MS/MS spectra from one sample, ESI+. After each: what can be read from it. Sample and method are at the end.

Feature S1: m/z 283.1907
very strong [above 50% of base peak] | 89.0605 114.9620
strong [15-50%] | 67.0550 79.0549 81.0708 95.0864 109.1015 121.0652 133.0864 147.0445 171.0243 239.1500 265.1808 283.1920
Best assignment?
Ion C16H27O4+, likely [M+H]+ of C16H26O4; structure open. (p = 0.87). Eluted at 15.2 min.
Annotated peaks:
- 67.0550 C5H7+
- 79.0549 C6H7+
- 81.0708 C6H9+
- 95.0864 C7H11+ (C9H16O4 lost)
- 109.1015 C8H13+ (C8H14O4 lost)
- 121.0652 C8H9O+ (C8H18O3 lost)
- 147.0445 C9H7O2+ (C7H20O2 lost)
- 265.1808 C16H25O3+ (H2O lost)
- 283.1920 C16H27O4+ precursor

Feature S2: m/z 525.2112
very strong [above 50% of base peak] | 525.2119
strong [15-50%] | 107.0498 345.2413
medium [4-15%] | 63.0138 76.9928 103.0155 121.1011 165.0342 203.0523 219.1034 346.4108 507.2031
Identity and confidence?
Ion formula probably C27H34NaO9+. A better scan would help confirm this. Eluted at 15.3 min.

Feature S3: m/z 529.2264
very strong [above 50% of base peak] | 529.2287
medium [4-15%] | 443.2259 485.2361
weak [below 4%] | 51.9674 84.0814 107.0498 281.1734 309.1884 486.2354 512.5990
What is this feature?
By mass alone: 107.0498 C7H7O+, 84.0814 C5H10N+. No confident formula. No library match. Eluted at 15.2 min.

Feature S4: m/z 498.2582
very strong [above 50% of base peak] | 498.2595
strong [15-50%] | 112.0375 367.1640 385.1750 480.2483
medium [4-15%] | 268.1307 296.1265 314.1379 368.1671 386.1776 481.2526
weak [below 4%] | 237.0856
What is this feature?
Ion C25H37N3NaO6+, likely [M+Na]+ of C25H37N3O6; structure open. (p = 0.77). Eluted at 15.2 min.
Annotated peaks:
- 112.0375 C3H7NNaO2+
- 237.0856 C9H14N2NaO4+
- 268.1307 C12H18N3O4+
- 314.1379 C16H21NNaO4+ (C9H16N2O2 lost)
- 367.1640 C19H24N2NaO4+ (C6H13NO2 lost)
- 385.1750 C19H26N2NaO5+ (C6H11NO lost)
- 480.2483 C25H35N3NaO5+ (H2O lost)
- 498.2595 C25H37N3NaO6+ precursor

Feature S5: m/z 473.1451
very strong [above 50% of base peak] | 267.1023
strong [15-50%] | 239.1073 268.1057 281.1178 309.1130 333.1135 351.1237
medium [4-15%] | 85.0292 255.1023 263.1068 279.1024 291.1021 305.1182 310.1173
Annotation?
Ion C24H25O10+, likely [M+H]+ of C24H24O10; structure open. (p = 0.77). Eluted at 15.2 min.
Annotated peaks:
- 85.0292 C4H5O2+
- 239.1073 C16H15O2+
- 255.1023 C16H15O3+
- 267.1023 C17H15O3+
- 279.1024 C18H15O3+ (C6H10O7 lost)
- 281.1178 C18H17O3+ (C6H8O7 lost)
- 291.1021 C19H15O3+ (C5H10O7 lost)
- 305.1182 C20H17O3+ (C4H8O7 lost)
- 309.1130 C19H17O4+ (C5H8O6 lost)
- 333.1135 C21H17O4+ (C3H8O6 lost)
- 351.1237 C21H19O5+ (C3H6O5 lost)

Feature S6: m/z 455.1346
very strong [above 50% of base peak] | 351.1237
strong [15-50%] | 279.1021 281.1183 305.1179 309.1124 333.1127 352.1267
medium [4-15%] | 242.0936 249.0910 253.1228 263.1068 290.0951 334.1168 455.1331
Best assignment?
Ion formula probably C24H23O9+. (p = 0.77). Eluted at 15.2 min.
Annotated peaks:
- 253.1228 C17H17O2+
- 279.1021 C18H15O3+ (C6H8O6 lost)
- 281.1183 C18H17O3+ (C6H6O6 lost)
- 305.1179 C20H17O3+ (C4H6O6 lost)
- 351.1237 C21H19O5+ (C3H4O4 lost)
- 455.1331 C24H23O9+ precursor

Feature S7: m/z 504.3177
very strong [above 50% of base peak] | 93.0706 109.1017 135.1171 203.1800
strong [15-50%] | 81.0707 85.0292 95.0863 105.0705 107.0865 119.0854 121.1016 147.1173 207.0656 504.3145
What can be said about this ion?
Ion C25H46NO9+, likely [M+NH4]+ of C25H42O9; structure open. A better scan would help confirm this. (p = 0.92). Eluted at 15.2 min.
Annotated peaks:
- 81.0707 C6H9+
- 85.0292 C4H5O2+
- 93.0706 C7H9+
- 95.0863 C7H11+
- 105.0705 C8H9+
- 107.0865 C8H11+
- 109.1017 C8H13+
- 119.0854 C9H11+
- 121.1016 C9H13+
- 135.1171 C10H15+
- 147.1173 C11H15+
- 203.1800 C15H23+
- 207.0656 C11H11O4+
- 504.3145 C25H46NO9+ precursor

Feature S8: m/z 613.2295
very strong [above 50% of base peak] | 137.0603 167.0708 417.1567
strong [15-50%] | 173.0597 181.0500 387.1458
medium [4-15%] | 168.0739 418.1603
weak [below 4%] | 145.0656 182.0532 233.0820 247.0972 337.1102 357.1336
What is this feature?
Ion formula probably C32H37O12+. Likely class: Furanoid lignans. (p = 0.82). Eluted at 15.1 min.
Annotated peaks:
- 137.0603 C8H9O2+
- 167.0708 C9H11O3+
- 173.0597 C11H9O2+
- 181.0500 C9H9O4+
- 387.1458 C21H23O7+
- 417.1567 C22H25O8+ (C10H12O4 lost)

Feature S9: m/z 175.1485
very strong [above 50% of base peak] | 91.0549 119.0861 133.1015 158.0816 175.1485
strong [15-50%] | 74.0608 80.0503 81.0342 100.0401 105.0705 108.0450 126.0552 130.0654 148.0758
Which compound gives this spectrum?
Neutral losses: C3H6 to 133.1015, C4H8 to 119.0861. By mass alone: 133.1015 C10H13+, 119.0861 C9H11+, 105.0705 C8H9+, 91.0549 C7H7+. Commonly read as 91.0549 (benzyl or tropylium), though other structures fit. No confident formula. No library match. Eluted at 15.2 min.

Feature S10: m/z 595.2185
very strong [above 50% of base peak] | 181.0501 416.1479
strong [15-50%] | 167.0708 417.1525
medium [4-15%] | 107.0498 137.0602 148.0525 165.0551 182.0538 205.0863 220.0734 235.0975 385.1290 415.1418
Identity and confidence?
Ion formula probably C32H35O11+. This ion alone may not settle the call. (p = 0.79). Eluted at 15.1 min.
Annotated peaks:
- 107.0498 C7H7O+
- 137.0602 C8H9O2+
- 165.0551 C9H9O3+
- 167.0708 C9H11O3+
- 181.0501 C9H9O4+
- 205.0863 C12H13O3+
- 235.0975 C13H15O4+
- 385.1290 C21H21O7+
- 415.1418 C22H23O8+ (C10H12O3 lost)
- 416.1479 C22H24O8+•

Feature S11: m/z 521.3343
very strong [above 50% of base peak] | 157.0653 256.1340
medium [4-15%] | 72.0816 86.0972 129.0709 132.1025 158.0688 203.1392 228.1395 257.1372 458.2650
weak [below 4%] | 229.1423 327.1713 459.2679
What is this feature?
By mass alone: 157.0653 C11H9O+, 132.1025 C6H14NO2+, 129.0709 C10H9+, 86.0972 C5H12N+, 72.0816 C4H10N+. No confident formula. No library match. Eluted at 15.3 min.

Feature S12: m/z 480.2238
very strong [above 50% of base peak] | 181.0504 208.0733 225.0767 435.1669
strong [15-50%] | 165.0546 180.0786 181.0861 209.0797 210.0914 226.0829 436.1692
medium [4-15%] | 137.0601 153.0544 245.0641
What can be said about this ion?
Neutral losses: C2H7N to 435.1669. No confident formula. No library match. Eluted at 15.1 min.

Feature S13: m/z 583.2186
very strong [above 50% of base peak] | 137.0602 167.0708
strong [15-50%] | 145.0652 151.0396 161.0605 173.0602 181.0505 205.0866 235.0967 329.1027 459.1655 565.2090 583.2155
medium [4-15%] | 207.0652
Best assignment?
Ion C31H35O11+, likely [M+H]+ of C31H34O11; structure open. (p = 0.87). Eluted at 15.1 min.
Annotated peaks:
- 137.0602 C8H9O2+
- 145.0652 C10H9O+
- 151.0396 C8H7O3+
- 161.0605 C10H9O2+
- 167.0708 C9H11O3+
- 173.0602 C11H9O2+
- 181.0505 C9H9O4+
- 205.0866 C12H13O3+
- 235.0967 C13H15O4+
- 329.1027 C18H17O6+
- 565.2090 C31H33O10+ (H2O lost)
- 583.2155 C31H35O11+ precursor

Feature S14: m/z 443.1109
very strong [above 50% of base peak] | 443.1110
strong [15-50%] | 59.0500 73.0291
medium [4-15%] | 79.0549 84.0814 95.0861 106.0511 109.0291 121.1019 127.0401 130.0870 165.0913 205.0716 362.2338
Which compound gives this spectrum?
By mass alone: 130.0870 C6H12NO2+, 127.0401 C6H7O3+, 121.1019 C9H13+, 109.0291 C6H5O2+, 95.0861 C7H11+, 84.0814 C5H10N+, 79.0549 C6H7+, 73.0291 C3H5O2+. Commonly read as 84.0814 (lysine or pipecolate immonium), though other structures fit. No confident formula. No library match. Eluted at 15.2 min.

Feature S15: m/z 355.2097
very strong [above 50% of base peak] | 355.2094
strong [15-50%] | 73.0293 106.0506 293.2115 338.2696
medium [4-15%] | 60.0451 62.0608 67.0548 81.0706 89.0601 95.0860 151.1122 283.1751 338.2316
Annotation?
Ion formula probably C17H32NaO6+. (p = 0.59). Eluted at 15.3 min.
Annotated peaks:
- 67.0548 C5H7+
- 73.0293 C3H5O2+
- 81.0706 C6H9+
- 89.0601 C4H9O2+
- 95.0860 C7H11+
- 151.1122 C10H15O+
- 355.2094 C17H32NaO6+ precursor

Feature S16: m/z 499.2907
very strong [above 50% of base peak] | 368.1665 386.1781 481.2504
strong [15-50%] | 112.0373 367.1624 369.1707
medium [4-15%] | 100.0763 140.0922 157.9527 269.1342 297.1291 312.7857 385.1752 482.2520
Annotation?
Ion formula probably C27H39N4O5+. This ion alone may not settle the call. Eluted at 15.2 min.

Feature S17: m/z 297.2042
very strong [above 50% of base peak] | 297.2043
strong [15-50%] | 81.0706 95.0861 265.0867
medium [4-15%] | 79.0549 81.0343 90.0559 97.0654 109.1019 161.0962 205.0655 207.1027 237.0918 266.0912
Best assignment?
By mass alone: 97.0654 C6H9O+, 95.0861 C7H11+, 90.0559 C3H8NO2+, 81.0706 C6H9+, 81.0343 C5H5O+, 79.0549 C6H7+. No confident formula. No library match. Eluted at 15.1 min.

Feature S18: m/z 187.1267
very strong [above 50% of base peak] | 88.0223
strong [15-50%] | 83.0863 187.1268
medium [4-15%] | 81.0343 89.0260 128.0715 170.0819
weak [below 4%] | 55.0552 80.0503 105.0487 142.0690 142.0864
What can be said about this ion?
Likely 3-cyclohexyl-1,1-dimethylthiourea, CN(C)C(=S)NC1CCCCC1 (C9H18N2S, [M+H]+). (p = 0.73). Eluted at 15.2 min.
Annotated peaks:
- 83.0863 C6H11+ (C3H8N2S lost)
- 88.0223 C3H6NS+ (C6H13N lost)
- 187.1268 C9H19N2S+ precursor
Ranked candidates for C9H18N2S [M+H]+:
- 3-cyclohexyl-1,1-dimethylthiourea, CN(C)C(=S)NC1CCCCC1, p=0.73
- other, p=0.27

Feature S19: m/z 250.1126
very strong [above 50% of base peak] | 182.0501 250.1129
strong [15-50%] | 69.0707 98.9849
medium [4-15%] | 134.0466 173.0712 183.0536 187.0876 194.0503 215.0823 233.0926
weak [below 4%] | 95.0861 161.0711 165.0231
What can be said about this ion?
[M+H]+ of C11H15N5S; best candidate, uncertain: N-(3-methylbut-2-enyl)-2-methylsulfanyl-7H-purin-6-amine, CSc1nc(NCC=C(C)C)c2[nH]cnc2n1. (p = 0.58). Eluted at 15.2 min.
Annotated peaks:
- 69.0707 C5H9+ (C6H7N5S lost)
- 134.0466 C5H4N5+ (C6H12S lost)
- 182.0501 C6H8N5S+ (C5H8 lost)
- 194.0503 C7H8N5S+ (C4H8 lost)
- 250.1129 C11H16N5S+ precursor
Ranked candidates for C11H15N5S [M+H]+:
- N-(3-methylbut-2-enyl)-2-methylsulfanyl-7H-purin-6-amine, CSc1nc(NCC=C(C)C)c2[nH]cnc2n1, p=0.58
- other, p=0.42

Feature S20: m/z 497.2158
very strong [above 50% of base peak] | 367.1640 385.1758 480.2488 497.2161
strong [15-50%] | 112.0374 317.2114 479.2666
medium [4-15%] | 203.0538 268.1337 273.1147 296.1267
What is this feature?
Ion formula probably C26H34NaO8+. A better scan would help confirm this. Eluted at 15.2 min.

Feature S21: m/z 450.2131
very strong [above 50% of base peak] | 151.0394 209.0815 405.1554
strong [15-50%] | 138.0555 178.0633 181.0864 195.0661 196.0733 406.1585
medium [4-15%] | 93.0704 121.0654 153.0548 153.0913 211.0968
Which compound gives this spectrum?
Ion formula probably C23H32NO8+. (p = 0.61). Eluted at 15.1 min.
Annotated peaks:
- 93.0704 C7H9+
- 121.0654 C8H9O+
- 151.0394 C8H7O3+
- 153.0548 C8H9O3+
- 153.0913 C9H13O2+
- 178.0633 C10H10O3+•
- 181.0864 C10H13O3+
- 195.0661 C10H11O4+
- 196.0733 C10H12O4+•
- 209.0815 C11H13O4+
- 211.0968 C11H15O4+
- 405.1554 C21H25O8+ (C2H7N lost)

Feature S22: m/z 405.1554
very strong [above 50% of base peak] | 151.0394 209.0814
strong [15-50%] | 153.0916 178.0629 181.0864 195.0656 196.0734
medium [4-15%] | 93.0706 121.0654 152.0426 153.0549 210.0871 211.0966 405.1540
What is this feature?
Ion C21H25O8+, likely [M+H]+ of C21H24O8; structure open. (p = 0.88). Eluted at 15.1 min.
Annotated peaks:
- 93.0706 C7H9+
- 121.0654 C8H9O+
- 151.0394 C8H7O3+
- 153.0549 C8H9O3+
- 153.0916 C9H13O2+
- 178.0629 C10H10O3+•
- 181.0864 C10H13O3+
- 195.0656 C10H11O4+
- 196.0734 C10H12O4+•
- 209.0814 C11H13O4+ (C10H12O4 lost)
- 211.0966 C11H15O4+ (C10H10O4 lost)
- 405.1540 C21H25O8+ precursor

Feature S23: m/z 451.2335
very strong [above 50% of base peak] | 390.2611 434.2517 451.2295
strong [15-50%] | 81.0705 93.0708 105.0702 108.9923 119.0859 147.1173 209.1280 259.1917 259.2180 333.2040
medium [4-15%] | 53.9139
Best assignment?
By mass alone: 147.1173 C11H15+, 119.0859 C9H11+, 105.0702 C8H9+, 93.0708 C7H9+, 81.0705 C6H9+. No confident formula. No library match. Eluted at 15.3 min.

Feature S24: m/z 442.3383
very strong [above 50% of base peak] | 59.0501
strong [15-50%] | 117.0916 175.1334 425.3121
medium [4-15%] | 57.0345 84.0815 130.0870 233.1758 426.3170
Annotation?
Likely PPG (7), CC(O)COC(C)COC(C)COC(C)COC(C)COC(C)COC(C)CO (C21H44O8, [M+NH4]+). Likely class: Organooxygen compounds. (p = 0.84). Eluted at 15.3 min.
Annotated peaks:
- 57.0345 C3H5O+
- 59.0501 C3H7O+
- 117.0916 C6H13O2+
- 175.1334 C9H19O3+
- 233.1758 C12H25O4+
- 425.3121 C21H45O8+ (NH3 lost)
Ranked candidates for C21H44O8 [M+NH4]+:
- PPG (7), CC(O)COC(C)COC(C)COC(C)COC(C)COC(C)COC(C)CO, p=0.84
- CC(O)COCC(C)OCC(C)OCC(C)OCC(C)OCC(C)OCC(C)O, p=0.03
- other, p=0.13

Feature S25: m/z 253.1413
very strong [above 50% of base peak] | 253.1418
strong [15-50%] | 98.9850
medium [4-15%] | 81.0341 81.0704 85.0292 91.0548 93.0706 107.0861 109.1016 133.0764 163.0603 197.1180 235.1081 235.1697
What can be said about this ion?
By mass alone: 133.0764 C8H9N2+, 109.1016 C8H13+, 85.0292 C4H5O2+, 81.0704 C6H9+. No confident formula. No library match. Eluted at 15.2 min.

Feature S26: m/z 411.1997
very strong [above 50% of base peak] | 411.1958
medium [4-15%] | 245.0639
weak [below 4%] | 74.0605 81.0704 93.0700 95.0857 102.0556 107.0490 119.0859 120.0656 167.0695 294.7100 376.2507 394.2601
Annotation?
By mass alone: 119.0859 C9H11+, 102.0556 C4H8NO2+, 95.0857 C7H11+, 93.0700 C7H9+, 81.0704 C6H9+, 74.0605 C3H8NO+. No confident formula. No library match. Eluted at 15.2 min.

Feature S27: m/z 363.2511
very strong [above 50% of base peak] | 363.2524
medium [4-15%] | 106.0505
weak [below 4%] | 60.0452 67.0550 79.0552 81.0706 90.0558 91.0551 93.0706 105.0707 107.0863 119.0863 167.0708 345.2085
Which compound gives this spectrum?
By mass alone: 119.0863 C9H11+, 107.0863 C8H11+, 106.0505 C3H8NO3+, 105.0707 C8H9+, 93.0706 C7H9+, 91.0551 C7H7+, 90.0558 C3H8NO2+, 81.0706 C6H9+, 67.0550 C5H7+. Commonly read as 91.0551 (benzyl or tropylium), though other structures fit. No confident formula. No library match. Eluted at 15.1 min.

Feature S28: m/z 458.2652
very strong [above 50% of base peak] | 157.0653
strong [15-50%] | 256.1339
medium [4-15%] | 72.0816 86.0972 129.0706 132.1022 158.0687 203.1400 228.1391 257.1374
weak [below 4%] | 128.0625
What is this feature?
Ion C25H36N3O5+, likely [M+H]+ of C25H35N3O5; structure open. (p = 0.78). Eluted at 15.2 min.
Annotated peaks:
- 72.0816 C4H10N+
- 86.0972 C5H12N+
- 129.0706 C10H9+
- 132.1022 C6H14NO2+
- 157.0653 C11H9O+
- 203.1400 C9H19N2O3+
- 228.1391 C15H18NO+
- 256.1339 C16H18NO2+

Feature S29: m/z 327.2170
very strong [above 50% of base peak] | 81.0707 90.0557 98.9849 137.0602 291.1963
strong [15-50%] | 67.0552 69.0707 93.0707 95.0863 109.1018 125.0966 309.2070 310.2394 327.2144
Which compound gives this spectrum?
Ion C18H31O5+, likely [M+H]+ of C18H30O5; structure open. (p = 0.83). Eluted at 15.1 min.
Annotated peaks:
- 67.0552 C5H7+
- 69.0707 C5H9+
- 81.0707 C6H9+
- 93.0707 C7H9+
- 95.0863 C7H11+
- 109.1018 C8H13+
- 125.0966 C8H13O+
- 137.0602 C8H9O2+ (C10H22O3 lost)
- 291.1963 C18H27O3+ (2 H2O lost)
- 309.2070 C18H29O4+ (H2O lost)
- 327.2144 C18H31O5+ precursor

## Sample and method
Organism or sample type: Cyrtopodium glutiniferum
Mass spectrometer: Q Exactive Plus
Preparation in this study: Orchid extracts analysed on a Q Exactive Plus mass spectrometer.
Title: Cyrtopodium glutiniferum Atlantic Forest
